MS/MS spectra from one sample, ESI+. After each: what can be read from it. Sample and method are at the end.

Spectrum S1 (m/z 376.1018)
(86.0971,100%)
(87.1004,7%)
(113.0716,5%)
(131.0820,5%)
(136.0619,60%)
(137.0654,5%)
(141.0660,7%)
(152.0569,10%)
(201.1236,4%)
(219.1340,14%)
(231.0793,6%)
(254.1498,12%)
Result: By mass alone: 141.0660 C6H9N2O2+, 136.0619 C5H6N5+, 86.0971 C5H12N+. Ranked ion formulas (unconfirmed): C12H19N5O7P+, score 0.36. tR 0.5 min.

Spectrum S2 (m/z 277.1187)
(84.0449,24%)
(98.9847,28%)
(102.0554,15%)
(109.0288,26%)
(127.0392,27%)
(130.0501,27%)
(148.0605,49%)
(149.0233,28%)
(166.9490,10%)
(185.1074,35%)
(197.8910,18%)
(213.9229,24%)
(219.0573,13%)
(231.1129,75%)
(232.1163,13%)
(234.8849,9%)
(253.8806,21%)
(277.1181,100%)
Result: Losses from the precursor: CH2O2 to 231.1129. Tentative composition C14H17N2O4+. This ion alone may not settle the call. (p = 0.63). tR 0.8 min.

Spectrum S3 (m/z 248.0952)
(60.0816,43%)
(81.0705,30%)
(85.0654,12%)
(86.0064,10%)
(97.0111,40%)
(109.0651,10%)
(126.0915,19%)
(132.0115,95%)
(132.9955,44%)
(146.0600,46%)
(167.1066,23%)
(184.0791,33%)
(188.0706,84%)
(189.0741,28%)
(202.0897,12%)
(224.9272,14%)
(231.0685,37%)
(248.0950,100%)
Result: Losses from the precursor: NH3 to 231.0685, CH2O2 to 202.0897, CH2O2 + H2O to 184.0791. C10H18NO4S+; most likely C10H17NO4S as [M+H]+. No structure assigned. Likely class: Carboxylic acids and derivatives. (p = 0.76). tR 1.5 min.
Chance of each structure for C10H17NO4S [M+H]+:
2-(5-carboxypentyl)-1,3-thiazolidine-4-carboxylic acid, O=C(O)CCCCCC1NC(C(=O)O)CS1 (38%)
CCCCC(C(=O)O)C1NC(C(=O)O)CS1 (in silico) (6%)
CC(C)CC(C(=O)O)C1NC(C(=O)O)CS1 (in silico) (3%)
something else (53%)

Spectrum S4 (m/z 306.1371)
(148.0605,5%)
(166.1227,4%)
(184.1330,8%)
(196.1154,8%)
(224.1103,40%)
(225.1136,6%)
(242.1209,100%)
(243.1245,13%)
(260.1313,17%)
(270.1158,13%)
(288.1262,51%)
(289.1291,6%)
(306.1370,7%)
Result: Losses from the precursor: H2O to 288.1262, 2 H2O to 270.1158, CH2O2 to 260.1313, CH2O2 + H2O to 242.1209. C13H24NO5S+; most likely C13H23NO5S as [M+H]+. No structure assigned. Likely class: Carboxylic acids and derivatives. (p = 0.89). tR 2.6 min.

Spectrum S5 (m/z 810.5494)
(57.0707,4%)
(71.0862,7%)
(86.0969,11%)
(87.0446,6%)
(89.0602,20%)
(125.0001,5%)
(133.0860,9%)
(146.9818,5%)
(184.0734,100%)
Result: By mass alone: 133.0860 C6H13O3+, 89.0602 C4H9O2+, 87.0446 C4H7O2+, 86.0969 C5H12N+, 71.0862 C5H11+. tR 5.7 min.

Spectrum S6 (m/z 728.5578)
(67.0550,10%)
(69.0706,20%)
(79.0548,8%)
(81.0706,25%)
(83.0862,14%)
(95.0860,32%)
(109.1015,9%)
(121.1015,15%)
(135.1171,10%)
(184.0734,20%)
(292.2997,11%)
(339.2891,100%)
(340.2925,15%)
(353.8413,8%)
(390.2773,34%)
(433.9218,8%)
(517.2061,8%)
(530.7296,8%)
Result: Composition C41H79NO7P+; not identified further. Likely class: Glycerophospholipids. (p = 1.00). tR 6.7 min.

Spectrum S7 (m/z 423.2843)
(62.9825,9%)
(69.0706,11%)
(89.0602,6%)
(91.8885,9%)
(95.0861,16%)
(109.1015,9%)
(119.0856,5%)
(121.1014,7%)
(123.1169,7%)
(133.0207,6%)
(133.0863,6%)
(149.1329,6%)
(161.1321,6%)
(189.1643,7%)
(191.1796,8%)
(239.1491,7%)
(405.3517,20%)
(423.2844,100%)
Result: By mass alone: 149.1329 C11H17+, 133.0863 C6H13O3+, 123.1169 C9H15+, 121.1014 C9H13+, 119.0856 C9H11+, 109.1015 C8H13+, 95.0861 C7H11+, 89.0602 C4H9O2+. tR 7.0 min.

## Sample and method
Organism or sample type: Homo sapiens
Instrument: Q Exactive
Study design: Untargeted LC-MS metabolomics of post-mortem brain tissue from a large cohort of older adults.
Material: brain tissue
Project: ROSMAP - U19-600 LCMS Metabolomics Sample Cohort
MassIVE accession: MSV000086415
